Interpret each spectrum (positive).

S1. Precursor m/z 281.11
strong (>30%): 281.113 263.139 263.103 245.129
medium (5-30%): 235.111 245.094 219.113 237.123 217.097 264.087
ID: Formula: undetermined. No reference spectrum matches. tR 1.7 min.

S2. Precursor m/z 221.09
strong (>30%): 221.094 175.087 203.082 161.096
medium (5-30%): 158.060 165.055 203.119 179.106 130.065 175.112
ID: Formula: undetermined. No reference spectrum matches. tR 1.7 min.

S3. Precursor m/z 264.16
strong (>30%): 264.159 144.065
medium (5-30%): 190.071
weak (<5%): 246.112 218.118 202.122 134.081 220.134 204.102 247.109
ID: Small ions: 144.065 C6H10NO3+. Formula: undetermined. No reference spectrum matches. tR 1.3 min.

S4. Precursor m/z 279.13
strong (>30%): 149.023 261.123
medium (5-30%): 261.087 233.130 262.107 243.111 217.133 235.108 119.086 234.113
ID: Small ions: 119.086 C9H11+. Formula: undetermined. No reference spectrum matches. tR 1.4 min.

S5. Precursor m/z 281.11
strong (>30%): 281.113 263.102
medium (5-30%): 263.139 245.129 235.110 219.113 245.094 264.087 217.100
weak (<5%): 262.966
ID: Formula: undetermined. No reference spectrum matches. tR 1.2 min.

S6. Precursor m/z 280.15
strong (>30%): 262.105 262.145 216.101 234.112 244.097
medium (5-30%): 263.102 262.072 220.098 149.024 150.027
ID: Formula: undetermined. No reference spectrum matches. tR 1.2 min.

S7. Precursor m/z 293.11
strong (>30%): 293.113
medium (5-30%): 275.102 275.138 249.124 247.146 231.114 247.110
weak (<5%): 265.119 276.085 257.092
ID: Formula: undetermined. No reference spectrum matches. tR 1.2 min.

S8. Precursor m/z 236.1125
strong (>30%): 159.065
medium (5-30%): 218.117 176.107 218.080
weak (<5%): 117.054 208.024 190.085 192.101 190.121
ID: Small ions: 159.065 C7H11O4+. Formula: undetermined. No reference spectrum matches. tR 1.1 min.

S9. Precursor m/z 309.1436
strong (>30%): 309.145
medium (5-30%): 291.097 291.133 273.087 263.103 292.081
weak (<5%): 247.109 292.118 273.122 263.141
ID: Formula: undetermined. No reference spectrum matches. tR 1.6 min.

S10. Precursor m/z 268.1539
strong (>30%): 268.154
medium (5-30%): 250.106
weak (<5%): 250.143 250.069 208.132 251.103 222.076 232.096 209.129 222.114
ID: Formula: undetermined. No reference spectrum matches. tR 1.2 min.

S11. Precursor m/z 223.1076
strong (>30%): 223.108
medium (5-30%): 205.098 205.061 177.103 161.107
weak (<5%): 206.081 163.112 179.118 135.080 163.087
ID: Small ions: 161.107 C10H13N2+, 135.080 C9H11O+. Formula: undetermined. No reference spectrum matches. tR 1.2 min.

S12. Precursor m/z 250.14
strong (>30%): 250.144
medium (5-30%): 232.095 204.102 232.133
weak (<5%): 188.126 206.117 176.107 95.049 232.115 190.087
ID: Small ions: 95.049 C6H7O+. Formula: undetermined. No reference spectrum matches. tR 1.6 min.

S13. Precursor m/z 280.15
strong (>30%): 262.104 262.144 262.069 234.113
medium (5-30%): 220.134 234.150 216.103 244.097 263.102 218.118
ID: Formula: undetermined. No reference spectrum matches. tR 1.6 min.

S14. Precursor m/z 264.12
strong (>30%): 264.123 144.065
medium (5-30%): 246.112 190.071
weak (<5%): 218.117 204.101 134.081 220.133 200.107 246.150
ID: Small ions: 144.065 C6H10NO3+. Formula: undetermined. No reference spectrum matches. tR 1.1 min.

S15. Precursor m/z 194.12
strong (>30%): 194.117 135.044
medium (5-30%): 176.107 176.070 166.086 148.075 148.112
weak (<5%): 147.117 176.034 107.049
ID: Formula: undetermined. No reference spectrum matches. tR 1.5 min.

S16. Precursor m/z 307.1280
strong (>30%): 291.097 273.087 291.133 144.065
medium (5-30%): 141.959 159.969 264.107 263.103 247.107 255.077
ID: Small ions: 144.065 C6H10NO3+. Formula: undetermined. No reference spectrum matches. tR 1.3 min.

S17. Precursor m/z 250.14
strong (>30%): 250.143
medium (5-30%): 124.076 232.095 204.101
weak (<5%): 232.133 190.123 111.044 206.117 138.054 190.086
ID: Small ions: 124.076 C7H10NO+, 111.044 C6H7O2+. Formula: undetermined. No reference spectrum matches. tR 1.1 min.

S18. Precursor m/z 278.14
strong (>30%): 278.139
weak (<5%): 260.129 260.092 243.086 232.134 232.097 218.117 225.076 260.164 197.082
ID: Formula: undetermined. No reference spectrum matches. tR 1.6 min.

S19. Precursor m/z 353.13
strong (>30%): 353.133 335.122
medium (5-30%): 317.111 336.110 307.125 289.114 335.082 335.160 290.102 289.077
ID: Reads as metal adduct ion. tR 1.6 min.

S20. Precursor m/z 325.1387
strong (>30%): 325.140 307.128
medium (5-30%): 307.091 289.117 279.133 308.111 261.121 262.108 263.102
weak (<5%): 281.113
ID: Formula: undetermined. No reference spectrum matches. tR 1.5 min.

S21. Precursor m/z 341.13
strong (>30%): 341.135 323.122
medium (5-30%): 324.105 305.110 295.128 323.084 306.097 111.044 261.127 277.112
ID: Small ions: 111.044 C6H7O2+. Formula: undetermined. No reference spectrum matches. tR 1.7 min.

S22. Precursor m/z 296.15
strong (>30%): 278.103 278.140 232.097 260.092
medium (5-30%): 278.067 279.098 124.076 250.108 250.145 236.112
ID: Likely calcium adduct ion: CaC12H27NO3Na+. tR 1.4 min.

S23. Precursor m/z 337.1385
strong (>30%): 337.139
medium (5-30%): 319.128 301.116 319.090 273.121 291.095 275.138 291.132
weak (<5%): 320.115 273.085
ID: Formula: undetermined. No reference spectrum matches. tR 1.6 min.

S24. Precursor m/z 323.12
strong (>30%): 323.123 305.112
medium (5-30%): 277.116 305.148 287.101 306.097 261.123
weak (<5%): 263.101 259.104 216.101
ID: Formula: undetermined. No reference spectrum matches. tR 1.4 min.

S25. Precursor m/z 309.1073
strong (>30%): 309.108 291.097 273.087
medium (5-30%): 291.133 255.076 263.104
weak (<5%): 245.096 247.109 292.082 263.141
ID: Formula: undetermined. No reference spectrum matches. tR 1.5 min.

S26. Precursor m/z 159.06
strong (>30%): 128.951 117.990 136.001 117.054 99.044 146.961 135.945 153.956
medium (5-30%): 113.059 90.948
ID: Formula: undetermined. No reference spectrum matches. tR 1.1 min.

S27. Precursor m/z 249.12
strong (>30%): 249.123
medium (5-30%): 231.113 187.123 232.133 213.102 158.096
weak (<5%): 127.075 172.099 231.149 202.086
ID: Small ions: 127.075 C7H11O2+. Formula: undetermined. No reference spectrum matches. tR 1.5 min.

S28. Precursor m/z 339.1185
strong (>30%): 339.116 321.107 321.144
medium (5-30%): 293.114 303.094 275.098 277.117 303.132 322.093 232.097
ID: Formula: undetermined. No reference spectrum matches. tR 1.5 min.

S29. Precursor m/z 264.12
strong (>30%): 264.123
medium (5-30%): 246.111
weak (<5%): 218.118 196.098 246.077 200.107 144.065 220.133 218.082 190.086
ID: Small ions: 144.065 C6H10NO3+. Formula: undetermined. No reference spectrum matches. tR 1.5 min.

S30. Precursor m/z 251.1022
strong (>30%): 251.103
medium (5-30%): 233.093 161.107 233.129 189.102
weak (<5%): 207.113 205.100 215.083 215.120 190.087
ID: Small ions: 161.107 C10H13N2+. Formula: undetermined. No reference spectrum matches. tR 1.5 min.

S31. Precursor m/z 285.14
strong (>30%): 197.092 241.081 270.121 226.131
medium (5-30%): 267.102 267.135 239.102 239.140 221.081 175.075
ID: Formula: undetermined. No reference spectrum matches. tR 1.2 min.

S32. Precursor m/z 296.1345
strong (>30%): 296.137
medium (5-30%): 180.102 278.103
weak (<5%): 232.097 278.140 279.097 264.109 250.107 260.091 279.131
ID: Formula: undetermined. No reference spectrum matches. tR 1.1 min.

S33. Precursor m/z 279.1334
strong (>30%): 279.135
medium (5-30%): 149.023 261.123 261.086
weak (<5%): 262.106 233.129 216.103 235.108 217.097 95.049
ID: Small ions: 95.049 C6H7O+. Formula: undetermined. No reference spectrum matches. tR 1.5 min.

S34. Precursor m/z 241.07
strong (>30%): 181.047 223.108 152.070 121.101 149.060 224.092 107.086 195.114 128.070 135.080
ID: Small ions: 135.080 C9H11O+, 107.086 C8H11+. Formula: undetermined. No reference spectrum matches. tR 1.4 min.
